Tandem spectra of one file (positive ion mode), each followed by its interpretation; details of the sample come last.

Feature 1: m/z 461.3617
57.071:69[C4H9+] 59.061:7 71.086:73[C5H11+] 85.102:100[C6H13+] 91.929:23 99.117:6[C7H15+] 149.023:81[C8H5O3+] 167.034:6[C8H7O4+] 230.956:3 430.773:3
Annotation?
[M+H]+ of C29H48O4; a weak lead is CC(C)CCCCCCCCOC(=O)c1ccccc1C(=O)OCCCCCCCC(C)C or something close to it. Class: Benzene and substituted derivatives. RT 779 s.
Ranked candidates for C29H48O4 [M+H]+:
CC(C)CCCCCCCCOC(=O)c1ccccc1C(=O)OCCCCCCCC(C)C (0.11)
1-O-decyl 2-O-undecyl benzene-1,2-dicarboxylate, CCCCCCCCCCCOC(=O)c1ccccc1C(=O)OCCCCCCCCCC (0.08)
CC(C)CCCCCCCCCCOC(=O)c1ccccc1C(=O)OCCCCCC(C)C (0.05)
1-O-decyl 2-O-(9-methyldecyl) benzene-1,2-dicarboxylate, CCCCCCCCCCOC(=O)c1ccccc1C(=O)OCCCCCCCCC(C)C (0.04)
2-O-(8-methylnonyl) 1-O-undecyl benzene-1,2-dicarboxylate, CCCCCCCCCCCOC(=O)c1ccccc1C(=O)OCCCCCCCC(C)C (0.03)
other (0.69)

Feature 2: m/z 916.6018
86.097:19[C5H12N+] 91.929:4 104.107:3 125.000:10[C2H6O4P+] 146.982:3 184.074:100[C5H15NO4P+] 185.077:3 786.604:6 858.550:15[C49H79O10P+•] 859.558:5[C49H80O10P+ (loss of C3H7N)]
What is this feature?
Best ion formula, uncertain: C52H87NO10P+. RT 789 s.

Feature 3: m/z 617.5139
67.055:25[C5H7+] 69.071:19[C5H9+] 79.055:14[C6H7+] 81.071:37[C6H9+] 83.086:16[C6H11+] 93.071:19[C7H9+] 95.086:35[C7H11+] 107.086:14[C8H11+] 109.102:17[C8H13+] 617.515:100[precursor]
Identity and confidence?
Best ion formula, uncertain: C39H69O5+. RT 786 s.

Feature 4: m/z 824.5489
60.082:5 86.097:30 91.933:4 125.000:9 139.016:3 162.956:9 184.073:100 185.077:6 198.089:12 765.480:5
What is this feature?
Small ions: 86.097 C5H12N+, 60.082 C3H10N+. RT 781 s.

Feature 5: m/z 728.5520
55.055:16[C4H7+] 57.071:15[C4H9+] 69.071:43[C5H9+] 71.086:14[C5H11+] 83.086:37[C6H11+] 97.102:38[C7H13+] 184.073:28[C5H15NO4P+] 264.269:63[C18H34N+] 587.540:100[C39H71O3+ (loss of C2H8NO4P)] 588.542:27
Annotation?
Best ion formula, uncertain: C41H79NO7P+. RT 780 s.

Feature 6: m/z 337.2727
67.055:36[C5H7+] 69.071:36[C5H9+] 81.070:44[C6H9+] 83.086:39[C6H11+] 93.070:11[C7H9+] 95.086:52[C7H11+] 97.102:18[C7H13+] 109.102:26[C8H13+] 321.315:11 337.274:100[precursor]
What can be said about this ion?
A weak lead: MG 18:2, C21H38O4, [M+H-H2O]+. RT 786 s.

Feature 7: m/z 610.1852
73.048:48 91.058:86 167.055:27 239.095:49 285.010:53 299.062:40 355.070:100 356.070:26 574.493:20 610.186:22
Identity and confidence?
Likely siloxane background ion. RT 782 s.

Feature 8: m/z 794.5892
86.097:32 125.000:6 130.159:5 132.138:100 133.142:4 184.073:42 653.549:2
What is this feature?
Small ions: 132.138 C7H18NO+, 86.097 C5H12N+. RT 783 s.

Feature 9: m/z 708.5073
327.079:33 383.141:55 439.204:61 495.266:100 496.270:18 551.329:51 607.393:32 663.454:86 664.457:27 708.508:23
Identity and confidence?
Losses from the precursor: C2H7N to 663.454. RT 785 s.

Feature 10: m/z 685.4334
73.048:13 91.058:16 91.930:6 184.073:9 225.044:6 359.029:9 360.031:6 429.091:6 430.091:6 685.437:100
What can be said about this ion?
Likely siloxane background ion. RT 783 s.

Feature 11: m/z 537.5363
281.295:23[C18H37N2+] 282.279:100[C18H36NO+] 283.283:14 299.306:15[C18H39N2O+] 537.536:21[precursor]
What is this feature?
[M+H]+ of C34H68N2O2; a weak lead is N-[2-(hexadecanoylamino)ethyl]hexadecanamide, CCCCCCCCCCCCCCCC(=O)NCCNC(=O)CCCCCCCCCCCCCCC or something close to it. RT 790 s.
Ranked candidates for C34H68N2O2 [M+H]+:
N-[2-(hexadecanoylamino)ethyl]hexadecanamide, CCCCCCCCCCCCCCCC(=O)NCCNC(=O)CCCCCCCCCCCCCCC (0.68)
other (0.32)

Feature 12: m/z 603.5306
57.071:10[C4H9+] 67.055:46[C5H7+] 71.086:13[C5H11+] 81.070:31[C6H9+] 83.086:8[C6H11+] 88.113:9 95.086:40[C7H11+] 490.292:7 559.896:7 603.536:100[precursor]
Annotation?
Best ion formula, uncertain: C39H71O4+. RT 789 s.

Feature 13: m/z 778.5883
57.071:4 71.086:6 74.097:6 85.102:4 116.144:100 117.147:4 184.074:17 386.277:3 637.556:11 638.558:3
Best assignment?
Small ions: 116.144 C7H18N+, 74.097 C4H12N+, 71.086 C5H11+. RT 791 s.

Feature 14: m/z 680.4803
57.071:17[C4H9+ from *C(C)(C)C] 327.078:36[C18H16O4P+] 383.141:50[C22H24O4P+] 439.204:56[C26H32O4P+] 495.266:100[C30H40O4P+ (loss of C12H27N)] 496.271:19 551.329:39[C34H48O4P+ (loss of C8H19N)] 607.391:36[C38H56O4P+ (loss of C4H11N)] 663.454:82[C42H64O4P+ (loss of NH3)] 664.459:27
Identity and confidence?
[M+NH4]+ of C42H63O4P, probably Tris(2,4-di-tert-butylphenyl)phosphate, CC(C)(C)c1ccc(OP(=O)(Oc2ccc(C(C)(C)C)cc2C(C)(C)C)Oc2ccc(C(C)(C)C)cc2C(C)(C)C)c(C(C)(C)C)c1. Class: Organic phosphoric acids and derivatives. RT 791 s.
Ranked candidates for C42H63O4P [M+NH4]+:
Tris(2,4-di-tert-butylphenyl)phosphate, CC(C)(C)c1ccc(OP(=O)(Oc2ccc(C(C)(C)C)cc2C(C)(C)C)Oc2ccc(C(C)(C)C)cc2C(C)(C)C)c(C(C)(C)C)c1 (0.84)
other (0.16)

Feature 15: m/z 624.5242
57.071:73[C4H9+] 67.055:29[C5H7+] 81.071:25[C6H9+] 88.113:16 95.086:23[C7H11+] 109.102:21[C8H13+] 127.112:56[C8H15O+] 327.253:82[C19H35O4+] 463.379:100[C29H51O4+ (loss of C8H19NO2)] 464.382:19
Which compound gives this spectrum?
Ion C37H70NO6+, likely [M+NH4]+ of C37H66O6; structure open. RT 787 s.

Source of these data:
Sample origin: Homo sapiens
MS platform: Q-Exactive
Preparation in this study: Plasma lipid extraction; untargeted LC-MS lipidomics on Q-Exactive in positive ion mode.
Method: positive mode LC-MS, Q-Exactive
Material: plasma
Clinical group: early-stage lung cancer
Study: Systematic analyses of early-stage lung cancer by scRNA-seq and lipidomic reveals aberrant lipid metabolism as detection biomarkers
